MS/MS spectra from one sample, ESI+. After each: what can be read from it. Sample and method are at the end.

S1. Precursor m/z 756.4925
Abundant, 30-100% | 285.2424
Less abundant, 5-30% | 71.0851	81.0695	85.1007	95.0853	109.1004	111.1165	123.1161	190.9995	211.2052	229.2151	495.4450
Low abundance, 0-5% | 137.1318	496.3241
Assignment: Probably SQDG 28:0, C37H70O12S, as [M+NH4]+. Estimated probability 0.87. Eluted at 1475 s.
Fragment ions: 71.0851 = C5H11+; 81.0695 = C6H9+; 85.1007 = C6H13+; 95.0853 = C7H11+; 109.1004 = C8H13+; 111.1165 = C8H15+; 123.1161 = C9H15+; 137.1318 = C10H17+; 211.2052 = C14H27O+; 229.2151 = C14H29O2+; 285.2424 = C17H33O3+

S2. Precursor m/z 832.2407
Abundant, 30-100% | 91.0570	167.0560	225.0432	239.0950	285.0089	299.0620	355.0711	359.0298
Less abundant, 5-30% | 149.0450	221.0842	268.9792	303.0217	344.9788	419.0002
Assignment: Reads as siloxane background ion. Estimated probability 0.95. Eluted at 1462 s.

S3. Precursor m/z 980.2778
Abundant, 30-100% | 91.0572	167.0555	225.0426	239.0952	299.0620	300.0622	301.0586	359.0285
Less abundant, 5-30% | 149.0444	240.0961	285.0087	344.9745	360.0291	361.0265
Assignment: Reads as siloxane background ion. Estimated probability 0.95. Eluted at 1386 s.

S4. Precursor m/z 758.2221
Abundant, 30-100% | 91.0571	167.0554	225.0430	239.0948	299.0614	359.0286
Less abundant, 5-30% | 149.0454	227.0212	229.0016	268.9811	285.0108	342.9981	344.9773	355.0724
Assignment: Reads as siloxane background ion. Estimated probability 0.95. Eluted at 1445 s.

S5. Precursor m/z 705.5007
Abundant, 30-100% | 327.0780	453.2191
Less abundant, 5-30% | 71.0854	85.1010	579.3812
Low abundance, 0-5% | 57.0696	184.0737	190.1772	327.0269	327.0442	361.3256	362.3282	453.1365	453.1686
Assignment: Best ion formula, uncertain: C45H70O4P+. Likely class: Organic phosphoric acids and derivatives. Estimated probability 0.67. Eluted at 1402 s.
Fragment ions: 71.0854 = C5H11+; 85.1010 = C6H13+; 327.0780 = C18H16O4P+; 453.2191 = C27H34O4P+
Chance of each structure for C45H69O4P [M+H]+: tris(2-nonylphenyl) phosphate, CCCCCCCCCc1ccccc1OP(=O)(Oc1ccccc1CCCCCCCCC)Oc1ccccc1CCCCCCCCC: 9%; tris[2-(7-methyloctyl)phenyl] phosphate, CC(C)CCCCCCc1ccccc1OP(=O)(Oc1ccccc1CCCCCCC(C)C)Oc1ccccc1CCCCCCC(C)C: 7%; tris(4-nonylphenyl) phosphate, CCCCCCCCCc1ccc(OP(=O)(Oc2ccc(CCCCCCCCC)cc2)Oc2ccc(CCCCCCCCC)cc2)cc1: 7%; CCCCCCC(C)(C)c1ccc(OP(=O)(Oc2ccc(C(C)(C)CCCCCC)cc2)Oc2ccc(C(C)(C)CCCCCC)cc2)cc1 (in silico): 4%; none of these: 73%

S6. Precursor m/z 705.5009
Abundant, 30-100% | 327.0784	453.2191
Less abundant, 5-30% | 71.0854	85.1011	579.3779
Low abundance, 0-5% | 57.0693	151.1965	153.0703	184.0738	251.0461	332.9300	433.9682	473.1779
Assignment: Best ion formula, uncertain: C45H70O4P+. Likely class: Organic phosphoric acids and derivatives. Estimated probability 0.67. Eluted at 1436 s.
Fragment ions: 71.0854 = C5H11+; 85.1011 = C6H13+; 327.0784 = C18H16O4P+; 453.2191 = C27H34O4P+
Chance of each structure for C45H69O4P [M+H]+: tris(2-nonylphenyl) phosphate, CCCCCCCCCc1ccccc1OP(=O)(Oc1ccccc1CCCCCCCCC)Oc1ccccc1CCCCCCCCC: 9%; tris[2-(7-methyloctyl)phenyl] phosphate, CC(C)CCCCCCc1ccccc1OP(=O)(Oc1ccccc1CCCCCCC(C)C)Oc1ccccc1CCCCCCC(C)C: 7%; tris(4-nonylphenyl) phosphate, CCCCCCCCCc1ccc(OP(=O)(Oc2ccc(CCCCCCCCC)cc2)Oc2ccc(CCCCCCCCC)cc2)cc1: 7%; CCCCCCC(C)(C)c1ccc(OP(=O)(Oc2ccc(C(C)(C)CCCCCC)cc2)Oc2ccc(C(C)(C)CCCCCC)cc2)cc1 (in silico): 4%; none of these: 73%

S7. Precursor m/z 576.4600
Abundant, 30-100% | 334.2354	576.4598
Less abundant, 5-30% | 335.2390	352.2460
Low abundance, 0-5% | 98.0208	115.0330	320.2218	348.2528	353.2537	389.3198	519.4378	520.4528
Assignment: Likely NAGly 15:0/16:0, CCCCCCCCCCCCCCC(=O)OC(CCCCCCCC)CCCCCCC(=O)NCC(=O)O or a close isomer (C33H63NO5, [M+Na]+). Likely class: Carboxylic acids and derivatives. Estimated probability 0.87. Eluted at 1446 s.
Fragment ions: 98.0208 = C2H5NNaO2+; 334.2354 = C18H33NNaO3+; 352.2460 = C18H35NNaO4+; 519.4378 = C31H60NaO4+ (C2H3NO lost); 576.4598 = precursor
Chance of each structure for C33H63NO5 [M+Na]+: Topostin B-553, CCCCCCCCCCCCCC(CC(=O)NCC(=O)O)OC(=O)CCCCCCCCCCCC(C)C: 29%; NAGly 15:0/16:0, CCCCCCCCCCCCCCC(=O)OC(CCCCCCCC)CCCCCCC(=O)NCC(=O)O: 26%; CC(C)CCCCCCCCCCCC(=O)OC(CCCCCCCCCCC(C)C)CC(=O)NCC(=O)O: 8%; CC(C)CCCCCCCCCCCC(CC(=O)NCC(=O)O)OC(=O)CCCCCCCCCCC(C)C: 5%; none of these: 32%

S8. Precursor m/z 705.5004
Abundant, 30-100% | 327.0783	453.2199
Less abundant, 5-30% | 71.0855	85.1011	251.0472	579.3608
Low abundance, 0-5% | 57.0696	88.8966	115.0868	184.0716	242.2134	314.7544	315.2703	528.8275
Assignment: Best ion formula, uncertain: C45H70O4P+. Likely class: Organic phosphoric acids and derivatives. Estimated probability 0.67. Eluted at 1456 s.
Fragment ions: 71.0855 = C5H11+; 85.1011 = C6H13+; 251.0472 = C12H12O4P+; 327.0783 = C18H16O4P+; 453.2199 = C27H34O4P+; 579.3608 = C36H52O4P+
Chance of each structure for C45H69O4P [M+H]+: tris(2-nonylphenyl) phosphate, CCCCCCCCCc1ccccc1OP(=O)(Oc1ccccc1CCCCCCCCC)Oc1ccccc1CCCCCCCCC: 9%; tris[2-(7-methyloctyl)phenyl] phosphate, CC(C)CCCCCCc1ccccc1OP(=O)(Oc1ccccc1CCCCCCC(C)C)Oc1ccccc1CCCCCCC(C)C: 7%; tris(4-nonylphenyl) phosphate, CCCCCCCCCc1ccc(OP(=O)(Oc2ccc(CCCCCCCCC)cc2)Oc2ccc(CCCCCCCCC)cc2)cc1: 7%; CCCCCCC(C)(C)c1ccc(OP(=O)(Oc2ccc(C(C)(C)CCCCCC)cc2)Oc2ccc(C(C)(C)CCCCCC)cc2)cc1 (in silico): 4%; none of these: 73%

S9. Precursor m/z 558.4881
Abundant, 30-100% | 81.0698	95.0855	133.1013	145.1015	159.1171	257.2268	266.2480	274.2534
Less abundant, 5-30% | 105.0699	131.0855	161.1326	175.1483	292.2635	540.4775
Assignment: A weak lead: Cer 36:5;O2, C36H63NO3, [M+H]+. Estimated probability 0.67. Eluted at 1388 s.
Fragment ions: 81.0698 = C6H9+; 95.0855 = C7H11+; 105.0699 = C8H9+; 131.0855 = C10H11+; 133.1013 = C10H13+; 145.1015 = C11H13+; 159.1171 = C12H15+; 161.1326 = C12H17+; 175.1483 = C13H19+; 257.2268 = C19H29+; 266.2480 = C17H32NO+; 274.2534 = C19H32N+; 292.2635 = C19H34NO+; 540.4775 = C36H62NO2+ (H2O lost)

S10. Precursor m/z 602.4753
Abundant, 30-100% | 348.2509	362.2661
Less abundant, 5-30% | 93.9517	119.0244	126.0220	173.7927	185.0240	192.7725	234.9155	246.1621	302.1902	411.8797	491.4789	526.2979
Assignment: C35H65NNaO5+; most likely C35H65NO5 as [M+Na]+. No structure assigned. Likely class: Carboxylic acids and derivatives. This scan alone may not settle the call. Estimated probability 0.92. Eluted at 1472 s.
Fragment ions: 348.2509 = C19H35NNaO3+; 362.2661 = C20H37NNaO3+
Chance of each structure for C35H65NO5 [M+Na]+: COC(=O)CNC(=O)CC(CCCCCCCCCCCC(C)C)OC(=O)CCC=CCCCCCCCC(C)C: 11%; 2-[9-[(Z)-pentadec-9-enoyl]oxyoctadecanoylamino]acetic acid, CCCCCC=CCCCCCCCC(=O)OC(CCCCCCCCC)CCCCCCCC(=O)NCC(=O)O: 11%; CC(C)CCCCCCCC=CCCC(=O)OC(CCCCCCCCCCCCC(C)C)CC(=O)NCC(=O)O (in silico): 6%; none of these: 72%

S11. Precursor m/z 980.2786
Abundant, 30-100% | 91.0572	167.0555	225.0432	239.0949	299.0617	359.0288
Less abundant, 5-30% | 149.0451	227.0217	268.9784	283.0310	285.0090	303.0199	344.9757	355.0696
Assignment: Reads as siloxane background ion. Estimated probability 0.95. Eluted at 1431 s.

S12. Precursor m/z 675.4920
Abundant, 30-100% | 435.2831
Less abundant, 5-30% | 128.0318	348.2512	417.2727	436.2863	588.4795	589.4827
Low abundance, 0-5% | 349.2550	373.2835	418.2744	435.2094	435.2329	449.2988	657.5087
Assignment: C37H68N2NaO7+; most likely C37H68N2O7 as [M+Na]+. No structure assigned. Likely class: Carboxylic acids and derivatives. Estimated probability 0.90. Eluted at 1390 s.
Fragment ions: 128.0318 = C3H7NNaO3+; 348.2512 = C19H35NNaO3+; 417.2727 = C22H38N2NaO4+; 435.2831 = C22H40N2NaO5+; 449.2988 = C23H42N2NaO5+
Chance of each structure for C37H68N2O7 [M+Na]+: CC(C)CCCCCCCC=CCCC(=O)OC(CCCCCCCCCCCC(C)C)CC(=O)NCC(=O)NC(CO)C(=O)O: 45%; CCCCCC=CCCCCCCCC(=O)OC(CCCCCCCC)CCCCCCCC(=O)NCC(=O)NC(CO)C(=O)O: 10%; CCCCCC=CCCCCCCCC(=O)OC(CCCCCCC)CCCCCCCCC(=O)NCC(=O)NC(CO)C(=O)O (in silico): 3%; none of these: 42%

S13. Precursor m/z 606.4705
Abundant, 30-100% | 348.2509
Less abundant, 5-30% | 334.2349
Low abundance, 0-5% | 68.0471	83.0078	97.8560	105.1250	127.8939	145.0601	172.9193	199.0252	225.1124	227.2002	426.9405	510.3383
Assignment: Best ion formula, uncertain: C34H65NNaO6+. Another ion of the same compound would help confirm this. Estimated probability 0.85. Eluted at 1404 s.
Fragment ions: 334.2349 = C18H33NNaO3+; 348.2509 = C19H35NNaO3+

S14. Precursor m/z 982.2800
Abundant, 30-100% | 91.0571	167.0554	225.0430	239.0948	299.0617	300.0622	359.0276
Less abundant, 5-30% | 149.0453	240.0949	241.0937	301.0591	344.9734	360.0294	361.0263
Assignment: Reads as siloxane background ion. Estimated probability 0.95. Eluted at 1411 s.

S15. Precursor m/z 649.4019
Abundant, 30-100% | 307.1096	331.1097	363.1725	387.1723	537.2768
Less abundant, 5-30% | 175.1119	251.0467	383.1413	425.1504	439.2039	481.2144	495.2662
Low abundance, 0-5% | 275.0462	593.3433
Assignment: Ranked ion formulas (unconfirmed): C40H58O5P+ (93% of fragment height). Eluted at 1401 s.

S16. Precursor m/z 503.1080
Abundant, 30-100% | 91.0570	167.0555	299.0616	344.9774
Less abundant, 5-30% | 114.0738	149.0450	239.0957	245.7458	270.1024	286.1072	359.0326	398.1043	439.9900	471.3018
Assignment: Reads as siloxane background ion. Estimated probability 0.95. Eluted at 1449 s.

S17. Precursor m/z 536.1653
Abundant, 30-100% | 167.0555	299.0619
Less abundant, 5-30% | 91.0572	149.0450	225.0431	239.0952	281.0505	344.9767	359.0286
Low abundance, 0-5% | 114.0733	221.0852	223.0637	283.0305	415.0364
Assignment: Reads as siloxane background ion. Estimated probability 0.95. Eluted at 1447 s.

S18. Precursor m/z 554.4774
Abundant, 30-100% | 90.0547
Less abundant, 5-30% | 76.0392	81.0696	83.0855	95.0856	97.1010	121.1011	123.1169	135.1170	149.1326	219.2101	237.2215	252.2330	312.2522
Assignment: C33H64NO5+; most likely C33H63NO5 as [M+H]+. No structure assigned. Likely class: Carboxylic acids and derivatives. This scan alone may not settle the call. Estimated probability 0.87. Eluted at 1457 s.
Fragment ions: 76.0392 = C2H6NO2+; 81.0696 = C6H9+; 83.0855 = C6H11+; 90.0547 = C3H8NO2+; 95.0856 = C7H11+; 97.1010 = C7H13+; 121.1011 = C9H13+; 123.1169 = C9H15+; 135.1170 = C10H15+; 149.1326 = C11H17+; 219.2101 = C16H27+; 237.2215 = C16H29O+; 312.2522 = C18H34NO3+
Chance of each structure for C33H63NO5 [M+H]+: COC(=O)CNC(=O)CC(CCCCCCCCCC(C)C)OC(=O)CCCCCCCCCCCC(C)C (in silico): 17%; none of these: 83%

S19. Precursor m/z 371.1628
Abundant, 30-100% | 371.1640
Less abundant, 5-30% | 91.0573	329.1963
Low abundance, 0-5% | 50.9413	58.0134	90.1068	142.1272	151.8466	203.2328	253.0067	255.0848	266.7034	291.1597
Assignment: Reads as siloxane background ion. This scan alone may not settle the call. Estimated probability 0.93. Eluted at 1414 s.

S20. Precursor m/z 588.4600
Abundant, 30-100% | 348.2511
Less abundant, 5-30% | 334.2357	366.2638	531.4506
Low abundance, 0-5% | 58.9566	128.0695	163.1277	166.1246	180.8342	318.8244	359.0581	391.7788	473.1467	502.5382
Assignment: Tentatively CCCCCC=CCCCCCCCC(=O)OC(CCCCCCCC)CCCCCCCC(=O)NCC(=O)O or a related isomer (C34H63NO5, [M+Na]+). Likely class: Carboxylic acids and derivatives. Another ion of the same compound would help confirm this. Estimated probability 0.51. Eluted at 1427 s.
Fragment ions: 334.2357 = C18H33NNaO3+; 348.2511 = C19H35NNaO3+; 366.2638 = C21H36NO4+

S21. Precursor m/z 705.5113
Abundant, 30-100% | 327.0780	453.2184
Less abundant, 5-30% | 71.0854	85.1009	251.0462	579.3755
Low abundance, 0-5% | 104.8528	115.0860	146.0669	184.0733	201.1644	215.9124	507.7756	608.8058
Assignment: Small ions: 85.1009 C6H13+, 71.0854 C5H11+. Eluted at 1458 s.

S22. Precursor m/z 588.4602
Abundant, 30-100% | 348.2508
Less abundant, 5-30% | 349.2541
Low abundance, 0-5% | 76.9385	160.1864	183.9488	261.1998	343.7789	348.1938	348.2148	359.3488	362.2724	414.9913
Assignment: Best ion formula, uncertain: C34H63NNaO5+. This scan alone may not settle the call. Estimated probability 0.86. Eluted at 1452 s.
Fragment ions: 348.2508 = C19H35NNaO3+
Chance of each structure for C34H63NO5 [M+Na]+: CC(C)CCCCCCCC=CCCC(=O)OC(CCCCCCCCCCCC(C)C)CC(=O)NCC(=O)O: 33%; none of these: 67%

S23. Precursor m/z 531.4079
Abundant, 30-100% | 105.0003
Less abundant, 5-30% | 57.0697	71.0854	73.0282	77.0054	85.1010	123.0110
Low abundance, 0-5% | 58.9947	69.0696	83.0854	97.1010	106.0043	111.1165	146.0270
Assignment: Likely CCCCCCCCCCCCOC(=O)CCSCCC(=O)OCCCCCCC(O)CCCCC or a close isomer (C30H58O5S, [M+H]+). Likely class: Carboxylic acids and derivatives. Estimated probability 0.86. Eluted at 1393 s.
Fragment ions: 57.0697 = C4H9+; 71.0854 = C5H11+; 73.0282 = C3H5O2+; 77.0054 = C2H5OS+; 85.1010 = C6H13+; 97.1010 = C7H13+; 105.0003 = C3H5O2S+; 123.0110 = C3H7O3S+
Chance of each structure for C30H58O5S [M+H]+: Didodecyl 3,3'-sulphinylbispropionate, CCCCCCCCCCCCOC(=O)CC[S+]([O-])CCC(=O)OCCCCCCCCCCCC: 30%; CCCCCCCCCCCCOC(=O)CCSCCC(=O)OCCCCCCC(O)CCCCC: 5%; CCCCCCCCCCCCOC(=O)CCSCC(O)C(=O)OCCCCCCCCCCCC: 4%; CC(C)CCCCCCCCCOC(=O)CC[S+]([O-])CCC(=O)OCCCCCCCCCC(C)C (in silico): 3%; CCCCCCCCCCCCOC(=O)CCSCCC(=O)OCCCCCCCCCCCCO (in silico): 3%; none of these: 55%

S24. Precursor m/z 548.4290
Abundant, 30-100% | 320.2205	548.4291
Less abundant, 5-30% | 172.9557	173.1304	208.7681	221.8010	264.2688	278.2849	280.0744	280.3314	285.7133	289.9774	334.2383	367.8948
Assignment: Ion formula C31H59NNaO5+; adduct and structure open. Another ion of the same compound would help confirm this. Eluted at 1385 s.

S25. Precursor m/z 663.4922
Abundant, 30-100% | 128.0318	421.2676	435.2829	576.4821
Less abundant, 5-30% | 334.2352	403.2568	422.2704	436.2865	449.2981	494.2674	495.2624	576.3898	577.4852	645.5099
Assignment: Tentatively Topostin D (D640), CCCCCCCCCCCCCC(CC(=O)NCC(=O)NC(CO)C(=O)O)OC(=O)CCCCCCCCCCCC(C)C or a related isomer (C36H68N2O7, [M+Na]+). Likely class: Carboxylic acids and derivatives. Estimated probability 0.52. Eluted at 1397 s.
Fragment ions: 128.0318 = C3H7NNaO3+; 334.2352 = C18H33NNaO3+; 403.2568 = C21H36N2NaO4+; 421.2676 = C21H38N2NaO5+; 435.2829 = C22H40N2NaO5+; 449.2981 = C23H42N2NaO5+; 576.4821 = C32H66NO7+ (C4H2NNa lost)
Chance of each structure for C36H68N2O7 [M+Na]+: CC(C)CCCCCCCCCCCC(=O)OC(CCCCCCCCCCC(C)C)CC(=O)NCC(=O)NC(CO)C(=O)O: 24%; Topostin D (D640), CCCCCCCCCCCCCC(CC(=O)NCC(=O)NC(CO)C(=O)O)OC(=O)CCCCCCCCCCCC(C)C: 4%; NAGlySer 15:0/16:0, CCCCCCCCCCCCCCC(=O)OC(CCCCCCCC)CCCCCCC(=O)NCC(=O)NC(CO)C(=O)O: 3%; none of these: 69%

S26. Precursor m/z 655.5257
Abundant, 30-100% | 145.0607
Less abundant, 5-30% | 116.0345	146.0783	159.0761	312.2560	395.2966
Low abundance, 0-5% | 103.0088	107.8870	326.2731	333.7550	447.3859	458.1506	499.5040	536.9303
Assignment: C37H71N2O7+; most likely C37H70N2O7 as [M+H]+. No structure assigned. This scan alone may not settle the call. Estimated probability 0.71. Eluted at 1427 s.
Fragment ions: 116.0345 = C4H6NO3+; 145.0607 = C5H9N2O3+; 159.0761 = C6H11N2O3+; 312.2560 = C21H32N2+•
Chance of each structure for C37H70N2O7 [M+H]+: CC(C)CCCCCCCCCCCC(=O)OC(CCCCCCCCCCCC(C)C)CC(=O)NCC(=O)NC(CO)C(=O)O: 27%; CCCCCCCCCCCCCCCC(=O)OC(CCCCCCCCCCCCCC)C(=O)NCC(=O)NC(CO)C(=O)O: 5%; NAGlySer 15:0/17:0, CCCCCCCCCCCCCCC(=O)OC(CCCCCCCC)CCCCCCCC(=O)NCC(=O)NC(CO)C(=O)O: 5%; none of these: 63%

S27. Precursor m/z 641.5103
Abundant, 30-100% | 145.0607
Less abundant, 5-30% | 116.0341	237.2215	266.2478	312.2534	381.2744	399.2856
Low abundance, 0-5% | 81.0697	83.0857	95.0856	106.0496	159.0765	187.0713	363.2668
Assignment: C36H69N2O7+; most likely C36H68N2O7 as [M+H]+. No structure assigned. Likely class: Carboxylic acids and derivatives. Estimated probability 0.99. Eluted at 1404 s.
Fragment ions: 116.0341 = C4H6NO3+; 145.0607 = C5H9N2O3+; 237.2215 = C16H29O+; 266.2478 = C17H32NO+; 312.2534 = C18H34NO3+; 381.2744 = C21H37N2O4+; 399.2856 = C21H39N2O5+
Chance of each structure for C36H68N2O7 [M+H]+: NAGlySer 15:0/16:0, CCCCCCCCCCCCCCC(=O)OC(CCCCCCCC)CCCCCCC(=O)NCC(=O)NC(CO)C(=O)O: 16%; CC(C)CCCCCCCCCCCC(=O)OC(CCCCCCCCCCC(C)C)CC(=O)NCC(=O)NC(CO)C(=O)O: 15%; Topostin D (D640), CCCCCCCCCCCCCC(CC(=O)NCC(=O)NC(CO)C(=O)O)OC(=O)CCCCCCCCCCCC(C)C: 9%; none of these: 60%

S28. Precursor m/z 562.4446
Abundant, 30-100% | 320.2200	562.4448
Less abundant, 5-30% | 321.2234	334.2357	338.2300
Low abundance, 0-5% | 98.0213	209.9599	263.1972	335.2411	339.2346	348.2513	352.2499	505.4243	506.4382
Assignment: C32H61NNaO5+; most likely C32H61NO5 as [M+Na]+. No structure assigned. Likely class: Carboxylic acids and derivatives. Estimated probability 0.97. Eluted at 1408 s.
Fragment ions: 98.0213 = C2H5NNaO2+; 320.2200 = C17H31NNaO3+; 334.2357 = C18H33NNaO3+; 338.2300 = C17H33NNaO4+; 348.2513 = C19H35NNaO3+; 505.4243 = C32H57O4+ (H4NNaO lost); 562.4448 = precursor
Chance of each structure for C32H61NO5 [M+Na]+: CC(C)CCCCCCCCCCCC(=O)OC(CCCCCCCCCC(C)C)CC(=O)NCC(=O)O: 30%; 2-(8-pentadecanoyloxypentadecanoylamino)acetic acid, CCCCCCCCCCCCCCC(=O)OC(CCCCCCC)CCCCCCC(=O)NCC(=O)O: 8%; CCCCCCCCCCCCC(CC(=O)NCC(=O)O)OC(=O)CCCCCCCCCCCC(C)C (in silico): 4%; CC(C)CCCCCCCCCCC(=O)OC(CCCCCCCCCCC(C)C)CC(=O)NCC(=O)O: 3%; none of these: 55%

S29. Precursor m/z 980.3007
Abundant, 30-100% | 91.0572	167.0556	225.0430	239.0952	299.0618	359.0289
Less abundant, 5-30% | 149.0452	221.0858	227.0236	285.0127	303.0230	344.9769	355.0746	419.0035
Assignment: Reads as siloxane background ion. Estimated probability 0.95. Eluted at 1467 s.

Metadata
Source given for the study: environmental samples
Acquired on: Q Exactive
Preparation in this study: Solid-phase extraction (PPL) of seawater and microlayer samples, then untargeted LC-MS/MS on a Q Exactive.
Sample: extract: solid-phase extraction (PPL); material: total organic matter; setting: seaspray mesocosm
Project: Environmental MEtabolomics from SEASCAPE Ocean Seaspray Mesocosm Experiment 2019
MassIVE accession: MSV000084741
